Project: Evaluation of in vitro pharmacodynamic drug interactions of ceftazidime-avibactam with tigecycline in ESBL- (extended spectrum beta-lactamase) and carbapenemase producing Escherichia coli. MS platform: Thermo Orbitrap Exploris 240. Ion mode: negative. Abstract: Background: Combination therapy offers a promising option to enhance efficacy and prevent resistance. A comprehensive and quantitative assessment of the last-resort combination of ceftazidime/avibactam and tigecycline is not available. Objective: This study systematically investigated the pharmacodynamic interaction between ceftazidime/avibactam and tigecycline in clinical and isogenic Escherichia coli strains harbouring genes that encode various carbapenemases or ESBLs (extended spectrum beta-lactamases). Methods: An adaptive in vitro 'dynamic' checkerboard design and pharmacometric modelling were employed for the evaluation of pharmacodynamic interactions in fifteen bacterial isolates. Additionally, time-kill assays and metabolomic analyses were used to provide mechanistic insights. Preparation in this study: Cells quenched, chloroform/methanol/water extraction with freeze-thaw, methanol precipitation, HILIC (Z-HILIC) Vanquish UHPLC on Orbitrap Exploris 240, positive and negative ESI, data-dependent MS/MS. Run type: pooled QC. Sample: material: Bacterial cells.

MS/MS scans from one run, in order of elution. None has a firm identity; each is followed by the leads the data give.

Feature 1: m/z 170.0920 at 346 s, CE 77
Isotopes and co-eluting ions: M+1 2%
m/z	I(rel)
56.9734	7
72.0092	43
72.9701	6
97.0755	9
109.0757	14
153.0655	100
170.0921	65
Neutral losses: NH3 to 153.0655.

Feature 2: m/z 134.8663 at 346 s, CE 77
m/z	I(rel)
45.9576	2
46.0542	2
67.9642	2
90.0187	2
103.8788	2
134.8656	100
Reads as inorganic or metal-containing ion. (p = 0.65) The spectrum may be mixed.

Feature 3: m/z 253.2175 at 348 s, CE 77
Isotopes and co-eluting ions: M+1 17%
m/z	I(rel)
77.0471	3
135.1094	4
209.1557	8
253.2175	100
Likely formula C16H30O2 ([M-H]-, ion C16H29O2-). (p = 0.78).
Peak formulas, by exact mass: 253.2175: C16H29O2- precursor; 209.1557: C13H21O2- loss of C3H8

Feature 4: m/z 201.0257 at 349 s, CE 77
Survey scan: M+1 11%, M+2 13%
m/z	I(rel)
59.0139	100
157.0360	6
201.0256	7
Tentative formulas, best first: C5H13O4S2-, score 0.19.

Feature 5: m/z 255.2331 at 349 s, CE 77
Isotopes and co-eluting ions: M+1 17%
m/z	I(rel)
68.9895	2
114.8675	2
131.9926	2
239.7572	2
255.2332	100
Ion formula C16H31O2-; adduct and structure open.

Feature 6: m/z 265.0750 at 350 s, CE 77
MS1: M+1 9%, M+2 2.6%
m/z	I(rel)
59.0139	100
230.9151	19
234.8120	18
Likely formula C10H18O6S ([M-H]-, ion C10H17O6S-). A better scan would help confirm this. (p = 0.71).
Peak formulas, by exact mass: 59.0139: C2H3O2-

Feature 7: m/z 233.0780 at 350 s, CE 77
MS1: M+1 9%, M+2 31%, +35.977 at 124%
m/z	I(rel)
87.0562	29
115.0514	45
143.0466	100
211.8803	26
Ion formula probably C8H13N2O6-. (p = 0.74).
Peak formulas, by exact mass: 143.0466: C5H7N2O3- loss of C3H6O3; 115.0514: C4H7N2O2-; 87.0562: C3H7N2O-

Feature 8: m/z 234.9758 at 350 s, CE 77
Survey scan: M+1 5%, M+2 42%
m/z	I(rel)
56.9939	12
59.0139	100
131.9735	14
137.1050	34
Reads as inorganic or metal-containing ion. A better scan would help confirm this. (p = 0.78)

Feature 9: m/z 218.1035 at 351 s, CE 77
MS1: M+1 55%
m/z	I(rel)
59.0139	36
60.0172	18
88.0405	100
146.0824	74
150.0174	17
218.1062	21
No annotation.

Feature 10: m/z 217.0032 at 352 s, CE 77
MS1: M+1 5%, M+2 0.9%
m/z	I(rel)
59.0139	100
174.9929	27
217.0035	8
Ion formula probably C4H9O8S-. This ion alone may not settle the call. (p = 0.61).
Peak formulas, by exact mass: 217.0035: C4H9O8S- precursor; 174.9929: C2H7O7S- loss of C2H2O; 59.0139: C2H3O2-

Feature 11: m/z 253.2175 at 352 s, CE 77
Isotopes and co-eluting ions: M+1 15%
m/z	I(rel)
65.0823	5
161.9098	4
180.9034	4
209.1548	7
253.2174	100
Likely formula C16H30O2 ([M-H]-, ion C16H29O2-).

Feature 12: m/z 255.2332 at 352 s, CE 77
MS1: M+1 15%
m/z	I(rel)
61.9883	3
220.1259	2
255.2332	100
Ion formula C16H31O2-; adduct and structure open. A better scan would help confirm this.

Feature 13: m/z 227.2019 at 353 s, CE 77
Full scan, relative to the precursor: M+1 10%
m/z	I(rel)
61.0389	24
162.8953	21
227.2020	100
Ion formula probably C14H27O2-. A better scan would help confirm this.

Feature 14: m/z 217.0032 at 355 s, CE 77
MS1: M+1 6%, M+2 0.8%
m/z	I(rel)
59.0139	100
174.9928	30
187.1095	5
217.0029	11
Ion formula probably C4H9O8S-. This ion alone may not settle the call. (p = 0.73).
Peak formulas, by exact mass: 217.0029: C4H9O8S- precursor; 174.9928: C2H7O7S- loss of C2H2O; 59.0139: C2H3O2-

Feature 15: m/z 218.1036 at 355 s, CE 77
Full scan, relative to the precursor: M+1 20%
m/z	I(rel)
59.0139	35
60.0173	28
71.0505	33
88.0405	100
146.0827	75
Likely pantothenic acid, CC(C)(CO)C(O)C(=O)NCCC(=O)O (C9H17NO5, [M-H]-). (p = 0.88).
Peak formulas, by exact mass: 146.0827: C6H12NO3- loss of C3H4O2; 88.0405: C3H6NO2-; 71.0505: C4H7O-; 59.0139: C2H3O2- acetate or sugar cross-ring ion
Ranked candidates for C9H17NO5 [M-H]-: pantothenic acid, CC(C)(CO)C(O)C(=O)NCCC(=O)O: 88%; other: 12%

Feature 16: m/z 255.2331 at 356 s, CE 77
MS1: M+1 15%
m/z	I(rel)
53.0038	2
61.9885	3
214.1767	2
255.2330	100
Ion formula probably C16H31O2-.

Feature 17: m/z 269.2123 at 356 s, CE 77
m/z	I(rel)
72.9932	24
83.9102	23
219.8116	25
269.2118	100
Ion formula probably C16H29O3-. The spectrum may be mixed.

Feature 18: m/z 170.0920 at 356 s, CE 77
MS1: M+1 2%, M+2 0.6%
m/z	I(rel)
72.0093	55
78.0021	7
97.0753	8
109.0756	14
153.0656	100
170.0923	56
Neutral losses: NH3 to 153.0656.

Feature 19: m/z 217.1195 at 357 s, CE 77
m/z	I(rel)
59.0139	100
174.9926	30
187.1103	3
Tentative formulas, best first: C9H17N2O4-, score 0.38. The spectrum may be mixed.

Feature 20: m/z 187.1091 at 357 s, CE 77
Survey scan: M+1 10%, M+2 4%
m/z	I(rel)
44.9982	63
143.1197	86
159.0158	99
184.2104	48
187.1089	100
Likely formula C8H16N2O3 ([M-H]-, ion C8H15N2O3-). (p = 0.89).
Peak formulas, by exact mass: 187.1089: C8H15N2O3- precursor; 143.1197: C7H15N2O- loss of CO2; 44.9982: CHO2-
Ranked candidates for C8H16N2O3 [M-H]-: Gly-Leu, CC(C)CC(NC(=O)CN)C(=O)O: 8%; Ala-Val, CC(N)C(=O)NC(C(=O)O)C(C)C: 7%; other: 85%

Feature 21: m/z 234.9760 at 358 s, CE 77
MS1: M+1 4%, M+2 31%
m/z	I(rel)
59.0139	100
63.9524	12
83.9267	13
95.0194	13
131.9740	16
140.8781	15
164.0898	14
Reads as inorganic or metal-containing ion. A better scan would help confirm this. (p = 0.78)

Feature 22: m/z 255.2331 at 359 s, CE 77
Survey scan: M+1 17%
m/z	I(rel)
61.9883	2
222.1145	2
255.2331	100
Ion formula C16H31O2-; adduct and structure open. A better scan would help confirm this.

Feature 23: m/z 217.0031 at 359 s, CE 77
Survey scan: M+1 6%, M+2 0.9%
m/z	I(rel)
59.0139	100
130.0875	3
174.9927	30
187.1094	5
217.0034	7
Ion formula probably C4H9O8S-. This ion alone may not settle the call. (p = 0.69).
Peak formulas, by exact mass: 217.0034: C4H9O8S- precursor; 174.9927: C2H7O7S- loss of C2H2O; 59.0139: C2H3O2-

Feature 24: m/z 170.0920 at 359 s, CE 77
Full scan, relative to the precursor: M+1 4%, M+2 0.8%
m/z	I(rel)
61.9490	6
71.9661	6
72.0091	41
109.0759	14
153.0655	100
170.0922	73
Neutral losses: NH3 to 153.0655.

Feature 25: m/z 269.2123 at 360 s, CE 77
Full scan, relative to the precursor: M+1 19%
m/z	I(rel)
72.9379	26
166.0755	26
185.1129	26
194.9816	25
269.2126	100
Ion formula probably C16H29O3-. A better scan would help confirm this.
